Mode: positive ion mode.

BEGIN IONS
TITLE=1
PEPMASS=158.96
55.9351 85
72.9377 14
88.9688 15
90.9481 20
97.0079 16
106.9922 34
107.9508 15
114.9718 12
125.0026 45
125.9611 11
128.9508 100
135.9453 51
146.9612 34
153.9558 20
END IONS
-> Likely inorganic or metal-containing ion. RT = 113 s

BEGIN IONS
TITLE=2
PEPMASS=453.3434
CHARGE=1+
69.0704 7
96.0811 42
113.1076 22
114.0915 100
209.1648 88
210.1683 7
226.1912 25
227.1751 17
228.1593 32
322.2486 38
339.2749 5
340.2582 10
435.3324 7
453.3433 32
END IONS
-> Fragments with one fitting formula: 114.0915 C6H12NO+, 113.1076 C6H13N2+, 96.0811 C6H10N+, 69.0704 C5H9+. No formula scored well. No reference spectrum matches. RT = 113 s

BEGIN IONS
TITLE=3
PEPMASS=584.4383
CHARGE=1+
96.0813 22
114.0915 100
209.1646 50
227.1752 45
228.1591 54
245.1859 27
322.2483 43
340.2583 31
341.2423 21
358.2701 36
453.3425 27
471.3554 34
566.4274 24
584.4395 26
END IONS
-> Fragments with one fitting formula: 114.0915 C6H12NO+, 96.0813 C6H10N+. No formula scored well. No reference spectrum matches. RT = 115 s

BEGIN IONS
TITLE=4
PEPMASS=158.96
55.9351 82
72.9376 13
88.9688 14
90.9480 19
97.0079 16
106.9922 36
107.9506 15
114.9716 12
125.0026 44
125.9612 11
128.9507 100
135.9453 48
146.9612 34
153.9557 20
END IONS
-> Likely inorganic or metal-containing ion. RT = 116 s

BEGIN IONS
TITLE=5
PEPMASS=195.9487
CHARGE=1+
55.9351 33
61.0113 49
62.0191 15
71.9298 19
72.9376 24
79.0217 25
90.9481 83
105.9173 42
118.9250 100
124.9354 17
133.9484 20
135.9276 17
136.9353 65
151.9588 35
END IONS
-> Likely inorganic or metal-containing ion. RT = 118 s

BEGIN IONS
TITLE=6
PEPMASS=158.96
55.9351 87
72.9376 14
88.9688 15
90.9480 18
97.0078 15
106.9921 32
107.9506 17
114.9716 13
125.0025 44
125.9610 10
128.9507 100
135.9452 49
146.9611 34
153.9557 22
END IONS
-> Likely inorganic or metal-containing ion. RT = 119 s

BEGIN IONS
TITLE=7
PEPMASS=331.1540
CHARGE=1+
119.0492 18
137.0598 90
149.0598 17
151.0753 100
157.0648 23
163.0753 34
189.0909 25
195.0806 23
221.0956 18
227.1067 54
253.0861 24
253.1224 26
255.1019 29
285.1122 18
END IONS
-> No formula scored well. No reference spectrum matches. RT = 121 s

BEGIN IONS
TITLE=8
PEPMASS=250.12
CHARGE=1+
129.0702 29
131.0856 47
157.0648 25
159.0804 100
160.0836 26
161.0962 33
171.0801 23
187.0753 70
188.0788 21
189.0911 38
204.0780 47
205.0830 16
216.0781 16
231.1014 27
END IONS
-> Fragments with one fitting formula: 131.0856 C10H11+, 129.0702 C10H9+. No formula scored well. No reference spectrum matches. RT = 122 s

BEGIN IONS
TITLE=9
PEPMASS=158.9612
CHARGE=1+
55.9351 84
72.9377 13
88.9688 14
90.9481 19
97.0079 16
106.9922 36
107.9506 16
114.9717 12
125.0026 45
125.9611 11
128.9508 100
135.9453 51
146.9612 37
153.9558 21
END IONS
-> Likely inorganic or metal-containing ion. RT = 130 s

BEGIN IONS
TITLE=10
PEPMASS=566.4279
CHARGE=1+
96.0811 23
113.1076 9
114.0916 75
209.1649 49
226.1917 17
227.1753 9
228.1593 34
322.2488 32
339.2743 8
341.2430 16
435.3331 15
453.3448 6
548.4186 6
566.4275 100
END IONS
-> Fragments with one fitting formula: 114.0916 C6H12NO+, 113.1076 C6H13N2+, 96.0811 C6H10N+. No formula scored well. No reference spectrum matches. RT = 130 s

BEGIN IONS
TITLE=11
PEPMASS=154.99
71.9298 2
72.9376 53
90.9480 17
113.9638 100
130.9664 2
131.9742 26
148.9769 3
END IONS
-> Likely inorganic or metal-containing ion. RT = 132 s

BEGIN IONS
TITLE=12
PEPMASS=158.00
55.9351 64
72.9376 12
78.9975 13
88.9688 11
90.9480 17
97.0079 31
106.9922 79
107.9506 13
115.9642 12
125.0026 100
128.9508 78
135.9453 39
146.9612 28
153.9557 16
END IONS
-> Likely inorganic or metal-containing ion. RT = 133 s

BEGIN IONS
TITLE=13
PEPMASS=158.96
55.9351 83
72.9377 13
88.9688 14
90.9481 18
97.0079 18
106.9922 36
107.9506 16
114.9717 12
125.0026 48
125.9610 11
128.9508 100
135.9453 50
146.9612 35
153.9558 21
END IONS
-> Likely inorganic or metal-containing ion. RT = 133 s

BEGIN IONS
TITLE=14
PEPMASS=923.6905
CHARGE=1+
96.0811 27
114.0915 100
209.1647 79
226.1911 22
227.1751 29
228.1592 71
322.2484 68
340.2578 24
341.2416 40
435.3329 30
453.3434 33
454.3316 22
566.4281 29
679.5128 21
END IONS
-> Fragments with one fitting formula: 114.0915 C6H12NO+, 96.0811 C6H10N+. No formula scored well. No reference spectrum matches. RT = 134 s

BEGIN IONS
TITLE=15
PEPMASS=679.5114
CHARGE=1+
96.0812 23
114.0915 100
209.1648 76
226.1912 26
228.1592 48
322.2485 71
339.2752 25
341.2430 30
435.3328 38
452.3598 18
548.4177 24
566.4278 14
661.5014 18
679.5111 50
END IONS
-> Fragments with one fitting formula: 114.0915 C6H12NO+, 96.0812 C6H10N+. No formula scored well. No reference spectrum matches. RT = 136 s

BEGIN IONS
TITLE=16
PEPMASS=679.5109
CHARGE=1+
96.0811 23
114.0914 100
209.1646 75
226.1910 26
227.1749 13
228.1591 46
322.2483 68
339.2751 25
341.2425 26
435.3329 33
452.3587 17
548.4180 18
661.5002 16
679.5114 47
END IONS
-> Fragments with one fitting formula: 114.0914 C6H12NO+, 96.0811 C6H10N+. No formula scored well. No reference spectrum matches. RT = 140 s

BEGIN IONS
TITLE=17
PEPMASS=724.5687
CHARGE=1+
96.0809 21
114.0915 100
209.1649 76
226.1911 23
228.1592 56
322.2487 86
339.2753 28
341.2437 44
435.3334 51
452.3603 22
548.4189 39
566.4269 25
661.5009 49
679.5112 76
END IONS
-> Fragments with one fitting formula: 114.0915 C6H12NO+, 96.0809 C6H10N+. No formula scored well. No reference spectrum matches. RT = 140 s

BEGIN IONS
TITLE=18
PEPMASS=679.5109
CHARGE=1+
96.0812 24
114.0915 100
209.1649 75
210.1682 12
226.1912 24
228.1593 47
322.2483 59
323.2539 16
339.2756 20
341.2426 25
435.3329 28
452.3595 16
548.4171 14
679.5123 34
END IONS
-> Fragments with one fitting formula: 114.0915 C6H12NO+, 96.0812 C6H10N+. No formula scored well. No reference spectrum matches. RT = 140 s

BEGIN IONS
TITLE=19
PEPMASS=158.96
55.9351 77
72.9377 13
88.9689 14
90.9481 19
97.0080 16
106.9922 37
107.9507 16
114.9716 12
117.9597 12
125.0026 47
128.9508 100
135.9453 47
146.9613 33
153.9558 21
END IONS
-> Likely inorganic or metal-containing ion. RT = 140 s

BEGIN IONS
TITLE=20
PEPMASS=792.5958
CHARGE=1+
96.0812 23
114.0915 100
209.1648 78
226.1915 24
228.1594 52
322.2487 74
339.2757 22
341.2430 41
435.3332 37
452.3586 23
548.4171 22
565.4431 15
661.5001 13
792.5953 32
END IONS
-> Fragments with one fitting formula: 114.0915 C6H12NO+, 96.0812 C6H10N+. No formula scored well. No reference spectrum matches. RT = 147 s

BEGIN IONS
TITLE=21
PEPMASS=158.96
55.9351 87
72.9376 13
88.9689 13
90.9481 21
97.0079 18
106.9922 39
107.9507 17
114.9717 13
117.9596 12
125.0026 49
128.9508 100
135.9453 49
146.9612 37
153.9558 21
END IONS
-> Likely inorganic or metal-containing ion. RT = 149 s

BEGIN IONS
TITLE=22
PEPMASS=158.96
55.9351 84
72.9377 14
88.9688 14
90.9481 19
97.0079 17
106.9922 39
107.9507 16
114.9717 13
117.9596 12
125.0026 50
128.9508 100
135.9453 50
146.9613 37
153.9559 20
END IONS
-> Likely inorganic or metal-containing ion. RT = 154 s

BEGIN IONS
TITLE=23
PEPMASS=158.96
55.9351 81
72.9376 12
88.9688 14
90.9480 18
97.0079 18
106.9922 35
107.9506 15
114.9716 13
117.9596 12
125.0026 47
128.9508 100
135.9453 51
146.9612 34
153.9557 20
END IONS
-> Likely inorganic or metal-containing ion. RT = 157 s

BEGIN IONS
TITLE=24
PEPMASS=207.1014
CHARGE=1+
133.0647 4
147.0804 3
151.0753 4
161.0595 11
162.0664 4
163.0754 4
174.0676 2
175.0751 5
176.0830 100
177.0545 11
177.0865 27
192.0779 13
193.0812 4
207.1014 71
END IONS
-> No formula scored well. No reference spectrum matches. RT = 158 s

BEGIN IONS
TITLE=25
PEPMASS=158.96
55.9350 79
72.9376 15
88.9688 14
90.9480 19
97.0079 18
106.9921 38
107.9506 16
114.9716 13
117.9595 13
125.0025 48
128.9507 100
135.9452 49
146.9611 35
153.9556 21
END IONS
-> Likely inorganic or metal-containing ion. RT = 160 s

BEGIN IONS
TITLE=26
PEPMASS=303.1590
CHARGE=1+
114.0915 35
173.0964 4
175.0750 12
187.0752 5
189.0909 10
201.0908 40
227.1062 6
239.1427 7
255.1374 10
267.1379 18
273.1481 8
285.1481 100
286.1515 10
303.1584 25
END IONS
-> Fragments with one fitting formula: 114.0915 C6H12NO+. No formula scored well. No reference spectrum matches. RT = 161 s

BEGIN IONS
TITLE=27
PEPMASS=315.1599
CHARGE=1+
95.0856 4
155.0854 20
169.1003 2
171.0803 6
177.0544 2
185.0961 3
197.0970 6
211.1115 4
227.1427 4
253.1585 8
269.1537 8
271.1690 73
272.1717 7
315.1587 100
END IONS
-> Fragments with one fitting formula: 155.0854 C12H11+, 95.0856 C7H11+. No formula scored well. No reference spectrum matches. RT = 162 s

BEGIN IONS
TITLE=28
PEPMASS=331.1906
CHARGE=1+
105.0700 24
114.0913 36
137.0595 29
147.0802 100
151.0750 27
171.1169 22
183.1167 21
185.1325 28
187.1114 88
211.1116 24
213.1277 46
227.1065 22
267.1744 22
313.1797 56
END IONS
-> Fragments with one fitting formula: 171.1169 C13H15+, 114.0913 C6H12NO+, 105.0700 C8H9+. No formula scored well. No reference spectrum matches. RT = 163 s

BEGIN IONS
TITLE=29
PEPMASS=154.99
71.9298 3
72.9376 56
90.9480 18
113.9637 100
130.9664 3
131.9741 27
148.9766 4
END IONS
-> Likely inorganic or metal-containing ion. RT = 163 s

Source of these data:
Sample origin: Euphorbiaceae
Acquired on: Q-Exactive Plus
Preparation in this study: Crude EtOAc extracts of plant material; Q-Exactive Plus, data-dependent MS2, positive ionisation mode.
Setting: New Caledonia
Method: Q-Exactive Plus, ddMS2, positive mode
Extract: ethyl acetate
Material: plant crude extract
Dataset: New Caledonian Euphorbiaceae part1
Keywords: euphorbiaceae, new-caledonia
Repository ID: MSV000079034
